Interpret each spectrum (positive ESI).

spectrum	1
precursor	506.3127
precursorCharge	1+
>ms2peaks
67.0544	16 (C5H7+)
69.0700	15 (C5H9+)
81.0699	18 (C6H9+)
85.0648	41 (C5H9O+)
95.0492	17 (C6H7O+)
95.0856	24 (C7H11+)
97.0649	26 (C6H9O+)
99.0805	18 (C6H11O+)
107.0856	18 (C8H11+)
109.0649	16 (C7H9O+)
109.1012	15 (C8H13+)
111.0804	14 (C7H11O+)
113.0597	39 (C6H9O2+)
119.0854	14 (C9H11+)
121.1013	26
135.0807	16 (C9H11O+)
171.1167	16 (C13H15+)
173.1326	16 (C13H17+)
177.0904	18 (C11H13O2+)
177.1275	15 (C12H17O+)
189.1275	19 (C13H17O+)
199.1329	22 (C11H19O3+)
217.1586	32 (C15H21O+)
219.1014	54 (C13H15O3+)
221.0809	15 (C12H13O4+)
231.1380	15 (C15H19O2+)
243.1375	14 (C16H19O2+)
271.1695	100 (C18H23O2+)
295.2054	18 (C21H27O+)
377.2102	27 (C25H29O3+ (C3H15NO4 lost))
395.2215	44 (C25H31O4+ (C3H13NO3 lost))
413.2334	17 (C25H33O5+ (C3H11NO2 lost))
435.2536	97 (C28H35O4+ (H9NO3 lost))
471.2791	25
487.2859	32
488.2949	19
Result: Best ion formula, uncertain: C28H44NO7+. This scan alone may not settle the call. Elutes at 4.5 min.

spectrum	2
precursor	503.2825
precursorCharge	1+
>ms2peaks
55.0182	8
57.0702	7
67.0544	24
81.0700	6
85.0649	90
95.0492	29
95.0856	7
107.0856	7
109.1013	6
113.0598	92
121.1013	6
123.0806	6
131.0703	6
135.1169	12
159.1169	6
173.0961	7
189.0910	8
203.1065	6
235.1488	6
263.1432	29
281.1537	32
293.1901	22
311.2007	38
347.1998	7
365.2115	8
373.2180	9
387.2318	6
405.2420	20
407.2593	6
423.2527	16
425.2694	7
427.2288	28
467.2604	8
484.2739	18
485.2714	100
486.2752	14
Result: Neutral losses: H2O to 485.2714. By mass alone: 159.1169 C12H15+, 135.1169 C10H15+, 131.0703 C6H11O3+, 123.0806 C8H11O+, 113.0598 C6H9O2+, 109.1013 C8H13+, 107.0856 C8H11+, 95.0856 C7H11+, 95.0492 C6H7O+, 85.0649 C5H9O+, 81.0700 C6H9+, 67.0544 C5H7+, 57.0702 C4H9+, 55.0182 C3H3O+. Formula candidates: C29H43O5S+, score 0.47. Elutes at 4.6 min.

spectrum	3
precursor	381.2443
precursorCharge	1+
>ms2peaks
69.0700	18 (C5H9+)
81.0700	17 (C6H9+)
93.0700	16 (C7H9+)
95.0492	14 (C6H7O+)
95.0856	16 (C7H11+)
97.0649	46 (C6H9O+)
105.0700	11 (C8H9+)
107.0856	17 (C8H11+)
109.1014	15 (C8H13+)
119.0856	18 (C9H11+)
121.0649	11 (C8H9O+)
121.1013	21
123.0441	17 (C7H7O2+)
123.0806	9 (C8H11O+)
131.0857	11 (C10H11+)
133.1013	13 (C10H13+)
145.1014	17 (C11H13+)
147.0806	21 (C10H11O+)
149.0962	23 (C10H13O+)
159.1169	24 (C12H15+)
173.1326	38 (C13H17+)
177.0910	12 (C11H13O2+)
185.1327	13 (C14H17+ (C11H16O3 lost))
187.1121	13 (C13H15O+ (C12H18O2 lost))
187.1482	22 (C14H19+ (C11H14O3 lost))
190.1671	10
203.1068	64 (C13H15O2+ (C12H18O lost))
205.1226	33 (C13H17O2+ (C12H16O lost))
241.1591	10 (C17H21O+ (C8H12O2 lost))
285.1852	12 (C19H25O2+ (C6H8O lost))
309.0006	42
341.0269	31
344.2302	23
362.2407	10
363.2320	46 (C25H31O2+ (H2O lost))
381.2417	100 (C25H33O3+ precursor)
Result: Best ion formula, uncertain: C25H33O3+. Elutes at 4.8 min.

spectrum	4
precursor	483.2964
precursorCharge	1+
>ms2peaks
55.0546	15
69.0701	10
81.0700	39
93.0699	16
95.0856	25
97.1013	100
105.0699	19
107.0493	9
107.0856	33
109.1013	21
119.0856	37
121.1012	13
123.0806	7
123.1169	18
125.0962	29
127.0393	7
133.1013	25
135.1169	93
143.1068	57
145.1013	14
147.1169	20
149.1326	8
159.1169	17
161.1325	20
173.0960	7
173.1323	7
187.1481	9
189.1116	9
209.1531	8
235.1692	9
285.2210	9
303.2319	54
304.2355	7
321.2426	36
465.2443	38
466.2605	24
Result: Neutral losses: C6H10O5 to 321.2426. By mass alone: 173.1323 C13H17+, 161.1325 C12H17+, 159.1169 C12H15+, 149.1326 C11H17+, 147.1169 C11H15+, 145.1013 C11H13+, 143.1068 C8H15O2+, 135.1169 C10H15+, 133.1013 C10H13+, 127.0393 C6H7O3+, 125.0962 C8H13O+, 123.1169 C9H15+, 123.0806 C8H11O+, 119.0856 C9H11+, 109.1013 C8H13+, 107.0856 C8H11+, 107.0493 C7H7O+, 105.0699 C8H9+, 97.1013 C7H13+, 95.0856 C7H11+, 93.0699 C7H9+, 81.0700 C6H9+, 69.0701 C5H9+, 55.0546 C4H7+. Formula candidates: C26H43O8+, score 0.22. Elutes at 5.0 min.

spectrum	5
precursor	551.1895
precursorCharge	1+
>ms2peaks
107.0492	4 (C7H7O+)
257.0786	44 (C13H14NaO4+)
273.1099	83 (C14H18NaO4+)
274.1133	7
283.0578	19 (C14H12NaO5+)
287.0890	32 (C14H16NaO5+)
301.0682	100 (C14H14NaO6+)
302.0715	8
551.1893	7 (C28H32NaO10+ precursor)
Result: Best ion formula, uncertain: C28H32NaO10+. Elutes at 5.0 min.

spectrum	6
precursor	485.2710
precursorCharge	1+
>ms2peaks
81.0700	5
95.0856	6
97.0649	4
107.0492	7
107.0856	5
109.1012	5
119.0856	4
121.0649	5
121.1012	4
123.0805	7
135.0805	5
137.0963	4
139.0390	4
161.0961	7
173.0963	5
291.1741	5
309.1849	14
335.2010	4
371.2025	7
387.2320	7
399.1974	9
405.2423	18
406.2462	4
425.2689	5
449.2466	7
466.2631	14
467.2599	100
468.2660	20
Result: Neutral losses: H2O to 467.2599. By mass alone: 123.0805 C8H11O+, 109.1012 C8H13+, 107.0492 C7H7O+, 95.0856 C7H11+, 81.0700 C6H9+. Elutes at 5.0 min.

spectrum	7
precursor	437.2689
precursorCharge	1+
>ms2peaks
69.0700	17 (C5H9+)
71.0856	12 (C5H11+)
81.0700	21 (C6H9+)
83.0856	17 (C6H11+)
93.0701	13 (C7H9+)
95.0856	22 (C7H11+)
97.0649	10 (C6H9O+)
105.0699	10 (C8H9+)
107.0856	16 (C8H11+)
109.0649	9 (C7H9O+)
109.1013	17 (C8H13+)
119.0856	11 (C9H11+)
121.1013	19
123.1169	23 (C9H15+)
133.1013	13 (C10H13+)
147.1168	15 (C11H15+)
149.0962	11 (C10H13O+)
157.1013	14 (C12H13+)
159.1168	10 (C12H15+)
161.1325	10 (C12H17+)
163.0730	10
171.1169	11 (C13H15+)
175.1119	12 (C12H15O+)
177.0896	29
203.1067	17 (C13H15O2+)
207.0990	15
210.0373	22
213.1636	10 (C16H21+)
219.1016	41 (C13H15O3+)
219.1746	16 (C15H23O+)
247.1311	9
273.1852	52 (C18H25O2+ (C10H12O2 lost))
291.1704	16
394.1989	100
419.2609	25
437.2674	60 (C28H37O4+ precursor)
Result: Best ion formula, uncertain: C28H37O4+. May be an in-source fragment. Elutes at 5.0 min.

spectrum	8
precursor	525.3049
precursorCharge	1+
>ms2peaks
69.0700	22 (C5H9+)
81.0700	17 (C6H9+)
83.0492	13 (C5H7O+)
83.0856	12 (C6H11+)
93.0700	10 (C7H9+)
95.0491	11 (C6H7O+)
95.0855	24 (C7H11+)
105.0700	11 (C8H9+)
107.0492	100 (C7H7O+)
107.0856	23 (C8H11+)
109.0649	11 (C7H9O+)
109.1013	22 (C8H13+)
119.0856	17 (C9H11+)
121.0648	10 (C8H9O+)
121.1012	16
123.0804	10 (C8H11O+)
123.1168	14 (C9H15+)
133.0648	16 (C9H9O+)
133.1013	18 (C10H13+)
135.1169	13 (C10H15+)
139.0391	38 (C7H7O3+)
145.1012	15 (C11H13+)
147.1169	19 (C11H15+)
149.0960	24 (C10H13O+)
159.1168	12 (C12H15+)
168.1020	42
185.0423	15
191.1066	10 (C12H15O2+)
255.0993	71
275.1253	14
293.1357	14
363.2506	30
463.3046	12 (C27H43O6+ (CH2O3 lost))
483.2696	13
485.2876	23
525.3072	70 (C28H45O9+ precursor)
Result: Best ion formula, uncertain: C28H45O9+. This scan alone may not settle the call. Elutes at 5.1 min.

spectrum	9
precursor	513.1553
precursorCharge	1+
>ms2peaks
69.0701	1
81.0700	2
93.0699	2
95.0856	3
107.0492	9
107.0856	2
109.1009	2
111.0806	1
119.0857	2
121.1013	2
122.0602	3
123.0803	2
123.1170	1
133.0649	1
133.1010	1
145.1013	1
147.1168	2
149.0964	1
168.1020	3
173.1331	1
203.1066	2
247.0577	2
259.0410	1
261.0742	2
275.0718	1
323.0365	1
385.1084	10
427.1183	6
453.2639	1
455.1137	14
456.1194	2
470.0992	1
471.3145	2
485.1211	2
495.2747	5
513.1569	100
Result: By mass alone: 173.1331 C13H17+, 149.0964 C10H13O+, 147.1168 C11H15+, 145.1013 C11H13+, 133.1010 C10H13+, 123.1170 C9H15+, 123.0803 C8H11O+, 122.0602 C7H8NO+, 119.0857 C9H11+, 111.0806 C7H11O+, 109.1009 C8H13+, 107.0856 C8H11+, 107.0492 C7H7O+, 95.0856 C7H11+, 93.0699 C7H9+, 81.0700 C6H9+, 69.0701 C5H9+. Elutes at 5.2 min.

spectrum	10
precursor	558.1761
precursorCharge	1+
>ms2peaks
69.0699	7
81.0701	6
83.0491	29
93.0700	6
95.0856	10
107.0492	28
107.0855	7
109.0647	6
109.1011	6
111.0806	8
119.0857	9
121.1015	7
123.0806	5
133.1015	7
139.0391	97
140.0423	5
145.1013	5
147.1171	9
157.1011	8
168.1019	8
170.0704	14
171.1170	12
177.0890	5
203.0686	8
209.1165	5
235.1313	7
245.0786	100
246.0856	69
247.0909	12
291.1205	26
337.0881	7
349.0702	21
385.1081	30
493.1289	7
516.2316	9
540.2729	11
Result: By mass alone: 171.1170 C13H15+, 157.1011 C12H13+, 147.1171 C11H15+, 145.1013 C11H13+, 139.0391 C7H7O3+, 133.1015 C10H13+, 119.0857 C9H11+, 111.0806 C7H11O+, 109.1011 C8H13+, 109.0647 C7H9O+, 107.0855 C8H11+, 107.0492 C7H7O+, 95.0856 C7H11+, 93.0700 C7H9+, 83.0491 C5H7O+, 81.0701 C6H9+, 69.0699 C5H9+. Elutes at 5.3 min.

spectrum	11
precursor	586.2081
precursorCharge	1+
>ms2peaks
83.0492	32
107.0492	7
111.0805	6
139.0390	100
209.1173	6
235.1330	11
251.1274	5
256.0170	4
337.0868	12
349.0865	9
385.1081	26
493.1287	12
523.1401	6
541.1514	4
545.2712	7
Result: By mass alone: 139.0390 C7H7O3+, 111.0805 C7H11O+, 107.0492 C7H7O+, 83.0492 C5H7O+. Formula candidates: C33H32NO9+, score 0.48; C28H37NNaO9S+, score 0.13. Elutes at 5.3 min.

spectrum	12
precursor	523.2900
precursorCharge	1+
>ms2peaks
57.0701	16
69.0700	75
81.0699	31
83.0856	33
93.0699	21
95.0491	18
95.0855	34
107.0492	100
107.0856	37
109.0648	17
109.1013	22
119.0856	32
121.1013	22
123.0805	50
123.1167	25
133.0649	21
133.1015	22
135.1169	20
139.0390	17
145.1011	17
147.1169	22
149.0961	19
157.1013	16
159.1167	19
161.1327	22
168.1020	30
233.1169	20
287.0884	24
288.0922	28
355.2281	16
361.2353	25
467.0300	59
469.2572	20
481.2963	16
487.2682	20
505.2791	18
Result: Neutral losses: H2O to 505.2791, 2 H2O to 487.2682. By mass alone: 161.1327 C12H17+, 159.1167 C12H15+, 157.1013 C12H13+, 149.0961 C10H13O+, 147.1169 C11H15+, 145.1011 C11H13+, 139.0390 C7H7O3+, 135.1169 C10H15+, 133.1015 C10H13+, 123.1167 C9H15+, 123.0805 C8H11O+, 119.0856 C9H11+, 109.1013 C8H13+, 109.0648 C7H9O+, 107.0856 C8H11+, 107.0492 C7H7O+, 95.0855 C7H11+, 95.0491 C6H7O+, 93.0699 C7H9+, 83.0856 C6H11+, 81.0699 C6H9+, 69.0700 C5H9+, 57.0701 C4H9+. Elutes at 5.5 min.

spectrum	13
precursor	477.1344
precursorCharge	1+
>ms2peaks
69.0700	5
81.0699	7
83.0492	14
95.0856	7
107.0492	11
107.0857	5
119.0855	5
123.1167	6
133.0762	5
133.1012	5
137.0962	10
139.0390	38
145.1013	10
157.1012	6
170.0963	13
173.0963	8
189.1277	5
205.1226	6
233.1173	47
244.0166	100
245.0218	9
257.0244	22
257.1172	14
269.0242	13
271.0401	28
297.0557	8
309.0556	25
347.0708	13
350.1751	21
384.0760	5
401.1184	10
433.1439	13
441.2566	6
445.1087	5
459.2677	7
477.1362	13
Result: Probably not a sample metabolite as such: calcium adduct ion, CaC18H31NO9S+. Elutes at 5.5 min.

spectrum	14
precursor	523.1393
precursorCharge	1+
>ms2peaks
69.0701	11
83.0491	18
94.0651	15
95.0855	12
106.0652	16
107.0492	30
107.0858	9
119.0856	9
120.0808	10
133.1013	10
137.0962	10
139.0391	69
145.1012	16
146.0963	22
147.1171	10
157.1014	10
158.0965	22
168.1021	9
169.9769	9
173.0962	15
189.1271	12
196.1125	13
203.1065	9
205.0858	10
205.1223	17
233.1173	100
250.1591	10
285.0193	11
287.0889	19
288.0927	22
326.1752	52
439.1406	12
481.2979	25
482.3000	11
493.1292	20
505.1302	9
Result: Neutral losses: CH2O to 493.1292. By mass alone: 168.1021 C9H14NO2+, 158.0965 C11H12N+, 157.1014 C12H13+, 147.1171 C11H15+, 146.0963 C10H12N+, 145.1012 C11H13+, 139.0391 C7H7O3+, 137.0962 C9H13O+, 133.1013 C10H13+, 120.0808 C8H10N+, 119.0856 C9H11+, 107.0858 C8H11+, 107.0492 C7H7O+, 106.0652 C7H8N+, 95.0855 C7H11+, 94.0651 C6H8N+, 83.0491 C5H7O+, 69.0701 C5H9+. Elutes at 5.5 min.

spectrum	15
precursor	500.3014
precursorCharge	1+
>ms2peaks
97.0627	6
99.0419	22
99.0491	6
107.0469	4
109.0625	6
127.0365	10
139.0365	7
175.1089	6
203.1069	6 (C13H15O2+)
204.1104	4
211.0961	6 (C11H15O4+)
229.1588	4 (C16H21O+)
235.1325	9 (C14H19O3+)
236.1361	7
267.1745	39 (C19H23O+)
268.1782	5
285.1850	17 (C19H25O2+)
295.2056	4 (C21H27O+)
297.2214	18 (C21H29O+)
377.2467	6 (C26H33O2+ (C3H9NO4 lost))
395.2581	17 (C26H35O3+ (C3H7NO3 lost))
423.2529	25 (C27H35O4+ (C2H7NO2 lost))
441.2634	25 (C27H37O5+ (C2H5NO lost))
442.2672	5
459.2740	100 (C27H39O6+ (C2H3N lost))
460.2776	18
500.3065	24 (C29H42NO6+ precursor)
Result: Best ion formula, uncertain: C29H42NO6+. Elutes at 5.5 min.

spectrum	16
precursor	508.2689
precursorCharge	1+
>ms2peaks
69.0701	12 (C5H9+)
81.0699	14 (C6H9+)
95.0856	19 (C7H11+)
107.0492	100 (C7H7O+)
107.0856	20 (C8H11+)
109.1013	17 (C8H13+)
119.0856	27 (C9H11+)
121.1013	16
123.1169	16 (C9H15+)
133.0650	10 (C9H9O+)
133.1013	17 (C10H13+)
145.1013	24 (C11H13+)
147.1169	33 (C11H15+)
157.1012	16 (C12H13+)
159.1172	11 (C12H15+)
171.1170	14 (C13H15+)
173.1325	15 (C13H17+)
175.1482	17 (C13H19+)
189.1275	30 (C13H17O+)
225.1276	20 (C16H17O+)
227.1793	14 (C17H23+)
229.1952	16 (C17H25+)
239.1795	12 (C18H23+)
241.1589	18 (C17H21O+)
253.1596	13 (C18H21O+)
255.1746	25 (C18H23O+)
257.1883	19
265.1572	11
283.1696	23 (C19H23O2+)
432.2162	19 (C27H30NO4+ (C3H8O2 lost))
445.2378	12 (C29H33O4+ (CH5NO2 lost))
462.2659	12
472.2501	24 (C30H34NO4+ (2 H2O lost))
490.2624	62
491.2560	12
508.2667	67 (C30H38NO6+ precursor)
Result: Ion C30H38NO6+, likely [M+H]+ of C30H37NO6; structure open. Elutes at 5.7 min.

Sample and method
Species: Alternaria
Instrument: Q Exactive
Run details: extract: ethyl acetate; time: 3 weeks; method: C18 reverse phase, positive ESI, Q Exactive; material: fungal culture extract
Project: Chemical and Genetic Fungal Diversity
Repository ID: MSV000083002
